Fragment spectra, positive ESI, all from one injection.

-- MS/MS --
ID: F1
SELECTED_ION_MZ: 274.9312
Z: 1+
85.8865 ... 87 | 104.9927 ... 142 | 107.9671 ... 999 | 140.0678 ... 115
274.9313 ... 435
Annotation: Reads as inorganic or metal-containing ion. This scan alone may not settle the call. RT 20.6 min. CE 30.

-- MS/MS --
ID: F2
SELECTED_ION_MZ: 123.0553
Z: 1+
78.0343 ... 7 = C5H4N+ (loss of CH3NO) | 80.0500 ... 139 = C5H6N+ (loss of HNCO) | 96.0448 ... 44 = C5H6NO+ (loss of HCN) | 106.0290 ... 12 = C6H4NO+ (loss of NH3)
123.0555 ... 999 = precursor
Annotation: Tentatively Nicotinamide, NC(=O)c1cccnc1 (C6H6N2O, [M+H]+). Likely class: Pyridines and derivatives. RT 20.5 min. CE 30.
Ranked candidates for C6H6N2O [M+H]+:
Nicotinamide, NC(=O)c1cccnc1 (0.65)
other (0.35)

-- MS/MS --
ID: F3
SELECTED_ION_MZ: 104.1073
56.0500 ... 5 | 58.0658 ... 132 = C3H8N+ (loss of C2H6O) | 59.0735 ... 6 | 60.0814 ... 243 = C3H10N+ (loss of C2H4O)
62.0606 ... 7 | 63.0011 ... 5 | 86.0606 ... 10 | 104.1073 ... 999 = precursor
Annotation: Tentatively Choline, C[N+](C)(C)CCO or a related isomer (C5H14NO, [M]+). RT 20.5 min. CE 30.
Ranked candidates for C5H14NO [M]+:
Choline, C[N+](C)(C)CCO (0.48)
other (0.52)

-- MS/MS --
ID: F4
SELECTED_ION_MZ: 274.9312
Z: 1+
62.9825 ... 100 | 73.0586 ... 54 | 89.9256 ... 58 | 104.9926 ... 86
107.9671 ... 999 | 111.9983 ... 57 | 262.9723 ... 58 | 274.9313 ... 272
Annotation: Reads as inorganic or metal-containing ion. This scan alone may not settle the call. RT 20.5 min. CE 30.

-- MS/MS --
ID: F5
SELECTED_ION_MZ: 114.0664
69.0706 ... 10 | 69.0906 ... 7 | 70.0659 ... 10 | 72.0450 ... 18 = C3H6NO+ (loss of CH2N2)
72.0814 ... 19 | 79.0549 ... 10 | 83.0557 ... 6 | 86.0605 ... 24
86.0718 ... 131 = C3H8N3+ (loss of CO) | 96.0813 ... 9 | 97.0764 ... 12 | 104.0822 ... 10
114.0664 ... 999 = precursor
Annotation: Tentatively Creatinine, CN1CC(=O)NC1=N or a related isomer (C4H7N3O, [M+H]+). RT 20.4 min. CE 30.
Ranked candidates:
Creatinine, CN1CC(=O)NC1=N as [M+H]+ (0.38)
Creatine, CN(CC(=O)O)C(=N)N as [M+H-H2O]+ (0.07)
other (0.55)

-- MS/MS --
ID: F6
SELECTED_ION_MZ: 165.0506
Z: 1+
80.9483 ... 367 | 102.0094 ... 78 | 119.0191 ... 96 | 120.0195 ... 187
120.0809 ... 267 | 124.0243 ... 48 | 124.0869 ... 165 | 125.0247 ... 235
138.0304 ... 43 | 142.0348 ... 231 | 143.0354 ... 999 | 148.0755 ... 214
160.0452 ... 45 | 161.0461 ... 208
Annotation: Probably not a sample metabolite as such: magnesium adduct ion, MgC6H9N2O2+. This scan alone may not settle the call. RT 20.5 min. CE 30.

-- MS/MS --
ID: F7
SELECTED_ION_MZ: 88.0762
53.0030 ... 17 | 53.0392 ... 32 = C4H5+ (loss of H2O + NH3) | 59.0498 ... 72 = C3H7O+ (loss of CH3N) | 70.0658 ... 516 = C4H8N+ (loss of H2O)
71.0497 ... 81 = C4H7O+ (loss of NH3) | 71.0608 ... 13 | 71.0690 ... 14 | 71.0861 ... 14
88.0762 ... 999 = precursor
Annotation: Likely formula C4H9NO ([M+H]+, ion C4H10NO+). RT 20.4 min. CE 30.
Ranked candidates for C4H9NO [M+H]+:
3-aminobut-3-en-2-ol, C=C(N)C(C)O (0.12)
1-aminobut-3-en-1-ol, C=CCC(N)O (0.04)
2-methylazetidin-2-ol, CC1(O)CCN1 (0.04)
other (0.80)

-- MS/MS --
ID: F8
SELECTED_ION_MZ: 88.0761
53.0028 ... 15 | 53.0392 ... 40 = C4H5+ (loss of H2O + NH3) | 58.0657 ... 14 | 59.0498 ... 46 = C3H7O+ (loss of CH3N)
60.0450 ... 22 = C2H6NO+ (loss of C2H4) | 70.0657 ... 450 = C4H8N+ (loss of H2O) | 71.0496 ... 61 = C4H7O+ (loss of NH3) | 72.9984 ... 13
88.0762 ... 999 = precursor
Annotation: Likely formula C4H9NO ([M+H]+, ion C4H10NO+). RT 20.5 min. CE 30.
Ranked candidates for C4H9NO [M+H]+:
3-aminobut-3-en-2-ol, C=C(N)C(C)O (0.12)
1-aminobut-3-en-1-ol, C=CCC(N)O (0.04)
2-methylazetidin-2-ol, CC1(O)CCN1 (0.04)
other (0.80)

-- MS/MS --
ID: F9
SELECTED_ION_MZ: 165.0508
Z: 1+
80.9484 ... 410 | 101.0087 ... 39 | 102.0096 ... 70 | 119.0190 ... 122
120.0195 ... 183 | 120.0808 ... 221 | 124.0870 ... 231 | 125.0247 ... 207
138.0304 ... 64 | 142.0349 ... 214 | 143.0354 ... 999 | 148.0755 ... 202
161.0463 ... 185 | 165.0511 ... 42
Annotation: Probably not a sample metabolite as such: magnesium adduct ion, MgC6H9N2O2+. This scan alone may not settle the call. RT 20.4 min. CE 30.

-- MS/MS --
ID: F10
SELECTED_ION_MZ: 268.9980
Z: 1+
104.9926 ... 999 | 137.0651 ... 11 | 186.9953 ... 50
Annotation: Probably not a sample metabolite as such: salt cluster ion, C6H9O6Na4+. RT 20.5 min. CE 30.

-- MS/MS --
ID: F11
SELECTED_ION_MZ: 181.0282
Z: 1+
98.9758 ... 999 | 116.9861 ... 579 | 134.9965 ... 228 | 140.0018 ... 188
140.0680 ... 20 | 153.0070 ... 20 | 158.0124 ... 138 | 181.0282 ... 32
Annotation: Probably not a sample metabolite as such: calcium adduct ion, CaC6H9N2O2+. RT 20.4 min. CE 30.

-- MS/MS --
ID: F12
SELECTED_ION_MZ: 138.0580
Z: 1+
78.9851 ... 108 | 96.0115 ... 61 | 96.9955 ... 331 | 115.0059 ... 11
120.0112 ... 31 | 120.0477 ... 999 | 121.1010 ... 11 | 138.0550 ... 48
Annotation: Losses from the precursor: H2O to 120.0477, C3H9N to 78.9851. No formula scored well. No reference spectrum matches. RT 20.5 min. CE 30.

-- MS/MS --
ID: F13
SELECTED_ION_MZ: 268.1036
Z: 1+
104.9926 ... 18 | 136.0618 ... 999 = C5H6N5+ (loss of C5H8O4) | 268.1033 ... 38 = precursor
Annotation: Tentatively Adenosine, Nc1ncnc2c1ncn2C1OC(CO)C(O)C1O or a related isomer (C10H13N5O4, [M+H]+). RT 20.6 min. CE 30.
Ranked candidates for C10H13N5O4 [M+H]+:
2-(hydroxymethyl)-5-(2-imino-1H-purin-9-yl)oxolane-3,4-diol, N=c1nc2c(c[nH]1)ncn2C1OC(CO)C(O)C1O (0.16)
Adenosine, Nc1ncnc2c1ncn2C1OC(CO)C(O)C1O (0.09)
Nc1nncc2c1ncn2C1OC(CO)C(O)C1O (0.06)
2-(6-aminopurin-9-yl)-5-methoxyoxolane-3,4-diol, COC1OC(n2cnc3c(N)ncnc32)C(O)C1O (0.04)
other (0.65)

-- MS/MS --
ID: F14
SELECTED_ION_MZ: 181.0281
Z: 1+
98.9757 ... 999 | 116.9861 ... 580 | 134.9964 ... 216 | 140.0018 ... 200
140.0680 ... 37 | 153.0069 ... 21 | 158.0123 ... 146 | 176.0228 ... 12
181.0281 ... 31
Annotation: Probably not a sample metabolite as such: calcium adduct ion, CaC6H9N2O2+. RT 20.5 min. CE 30.

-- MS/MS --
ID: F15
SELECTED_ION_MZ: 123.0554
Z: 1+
78.0344 ... 6 = C5H4N+ (loss of CH3NO) | 80.0500 ... 153 = C5H6N+ (loss of HNCO) | 96.0448 ... 45 = C5H6NO+ (loss of HCN) | 106.0291 ... 14 = C6H4NO+ (loss of NH3)
123.0555 ... 999 = precursor
Annotation: Tentatively Nicotinamide, NC(=O)c1cccnc1 (C6H6N2O, [M+H]+). RT 20.4 min. CE 30.
Ranked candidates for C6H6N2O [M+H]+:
Nicotinamide, NC(=O)c1cccnc1 (0.65)
other (0.35)

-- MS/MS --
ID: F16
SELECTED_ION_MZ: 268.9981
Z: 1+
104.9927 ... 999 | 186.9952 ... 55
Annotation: Probably not a sample metabolite as such: salt cluster ion, C6H9O6Na4+. RT 20.5 min. CE 30.

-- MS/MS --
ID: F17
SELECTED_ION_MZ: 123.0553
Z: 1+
78.0343 ... 7 = C5H4N+ (loss of CH3NO) | 80.0500 ... 142 = C5H6N+ (loss of HNCO) | 96.0448 ... 43 = C5H6NO+ (loss of HCN) | 106.0290 ... 15 = C6H4NO+ (loss of NH3)
123.0554 ... 999 = precursor
Annotation: Tentatively Nicotinamide, NC(=O)c1cccnc1 (C6H6N2O, [M+H]+). Likely class: Pyridines and derivatives. RT 20.5 min. CE 30.
Ranked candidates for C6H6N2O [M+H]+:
Nicotinamide, NC(=O)c1cccnc1 (0.65)
other (0.35)

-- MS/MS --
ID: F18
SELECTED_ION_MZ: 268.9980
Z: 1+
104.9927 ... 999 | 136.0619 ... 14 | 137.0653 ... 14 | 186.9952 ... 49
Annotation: Probably not a sample metabolite as such: salt cluster ion, C6H9O6Na4+. RT 20.6 min. CE 30.

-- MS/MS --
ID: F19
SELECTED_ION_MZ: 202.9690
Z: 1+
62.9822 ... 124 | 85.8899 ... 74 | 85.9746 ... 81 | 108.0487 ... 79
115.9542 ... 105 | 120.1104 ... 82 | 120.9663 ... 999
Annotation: Reads as inorganic or metal-containing ion. RT 20.4 min. CE 30.

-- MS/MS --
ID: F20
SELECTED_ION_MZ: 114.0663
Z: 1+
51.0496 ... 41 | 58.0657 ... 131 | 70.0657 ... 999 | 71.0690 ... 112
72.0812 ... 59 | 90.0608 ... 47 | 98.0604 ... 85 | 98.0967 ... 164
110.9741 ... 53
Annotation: The ion is C4H8N3O+. This scan alone may not settle the call. RT 20.5 min. CE 30.

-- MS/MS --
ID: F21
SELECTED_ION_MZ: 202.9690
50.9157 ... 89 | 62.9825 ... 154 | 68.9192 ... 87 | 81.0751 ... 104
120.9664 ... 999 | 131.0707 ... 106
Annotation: Probably not a sample metabolite as such: salt cluster ion, C4H6O4Na2K+. RT 20.6 min. CE 30.

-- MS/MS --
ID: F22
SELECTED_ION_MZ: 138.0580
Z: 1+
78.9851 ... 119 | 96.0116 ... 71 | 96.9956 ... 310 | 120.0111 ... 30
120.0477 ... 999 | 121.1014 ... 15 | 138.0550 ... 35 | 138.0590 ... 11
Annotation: Losses from the precursor: H2O to 120.0477, C3H9N to 78.9851. No formula scored well. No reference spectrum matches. RT 20.4 min. CE 30.

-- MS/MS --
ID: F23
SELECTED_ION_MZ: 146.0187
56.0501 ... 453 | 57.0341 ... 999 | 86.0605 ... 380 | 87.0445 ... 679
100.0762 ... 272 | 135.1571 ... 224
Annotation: No formula scored well. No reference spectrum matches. RT 20.6 min. CE 30.

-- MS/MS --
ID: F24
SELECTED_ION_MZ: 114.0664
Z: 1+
69.0705 ... 9 | 72.0449 ... 19 = C3H6NO+ (loss of CH2N2) | 72.0814 ... 13 | 79.0547 ... 12
86.0607 ... 22 | 86.0718 ... 139 = C3H8N3+ (loss of CO) | 96.0811 ... 8 | 97.0763 ... 10
104.0822 ... 14 | 114.0664 ... 999 = precursor
Annotation: Tentatively Creatinine, CN1CC(=O)NC1=N or a related isomer (C4H7N3O, [M+H]+). RT 20.6 min. CE 30.
Ranked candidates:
Creatinine, CN1CC(=O)NC1=N as [M+H]+ (0.38)
Creatine, CN(CC(=O)O)C(=N)N as [M+H-H2O]+ (0.07)
other (0.55)

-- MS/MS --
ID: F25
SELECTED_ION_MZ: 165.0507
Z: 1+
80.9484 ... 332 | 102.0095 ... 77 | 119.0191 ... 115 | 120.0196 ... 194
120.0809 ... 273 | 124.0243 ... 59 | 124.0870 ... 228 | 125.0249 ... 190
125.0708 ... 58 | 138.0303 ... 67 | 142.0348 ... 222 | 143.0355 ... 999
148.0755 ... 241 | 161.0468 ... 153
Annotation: Probably not a sample metabolite as such: magnesium adduct ion, MgC6H9N2O2+. This scan alone may not settle the call. RT 20.6 min. CE 30.

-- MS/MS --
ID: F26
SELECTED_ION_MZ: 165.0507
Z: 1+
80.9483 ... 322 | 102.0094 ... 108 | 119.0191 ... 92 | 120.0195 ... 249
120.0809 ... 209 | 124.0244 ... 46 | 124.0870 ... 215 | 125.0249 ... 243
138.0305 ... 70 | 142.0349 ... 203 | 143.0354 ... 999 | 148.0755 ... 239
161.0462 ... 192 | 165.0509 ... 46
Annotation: Probably not a sample metabolite as such: magnesium adduct ion, MgC6H9N2O2+. This scan alone may not settle the call. RT 20.5 min. CE 30.

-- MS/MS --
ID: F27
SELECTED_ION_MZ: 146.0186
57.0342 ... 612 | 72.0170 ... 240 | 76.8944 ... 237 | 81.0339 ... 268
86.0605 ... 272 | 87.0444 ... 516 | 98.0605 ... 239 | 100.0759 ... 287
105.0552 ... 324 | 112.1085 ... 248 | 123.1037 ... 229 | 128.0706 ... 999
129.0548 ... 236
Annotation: No formula scored well. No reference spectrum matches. RT 20.5 min. CE 30.

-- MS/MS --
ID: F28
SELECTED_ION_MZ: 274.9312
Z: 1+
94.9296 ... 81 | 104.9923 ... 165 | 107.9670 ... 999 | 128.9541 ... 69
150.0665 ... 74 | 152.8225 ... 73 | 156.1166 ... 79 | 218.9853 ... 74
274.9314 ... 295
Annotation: Reads as inorganic or metal-containing ion. This scan alone may not settle the call. RT 20.5 min. CE 30.

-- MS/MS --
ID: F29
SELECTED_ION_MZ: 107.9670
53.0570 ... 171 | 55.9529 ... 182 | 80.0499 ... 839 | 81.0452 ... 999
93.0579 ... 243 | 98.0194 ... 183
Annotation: No formula scored well. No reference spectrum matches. RT 20.5 min. CE 30.

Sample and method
Organism: Mus musculus
Mass spectrometer: Thermo Q Exactive HF-X Orbitrap
Method: HILIC positive mode
Material: Liver
Genotype: wild type
Treatment: fed (control)
Extract: acetonitrile/methanol/water 4/4/2
Dataset: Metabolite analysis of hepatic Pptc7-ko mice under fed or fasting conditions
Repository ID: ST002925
